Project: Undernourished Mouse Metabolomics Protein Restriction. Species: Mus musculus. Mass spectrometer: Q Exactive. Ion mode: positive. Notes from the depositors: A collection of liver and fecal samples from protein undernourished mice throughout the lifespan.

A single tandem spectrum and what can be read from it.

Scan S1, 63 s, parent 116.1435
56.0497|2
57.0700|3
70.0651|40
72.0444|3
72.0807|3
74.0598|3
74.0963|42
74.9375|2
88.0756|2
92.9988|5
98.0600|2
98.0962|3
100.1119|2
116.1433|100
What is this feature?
Ion C7H18N+, likely [M+H]+ of C7H17N; structure open.
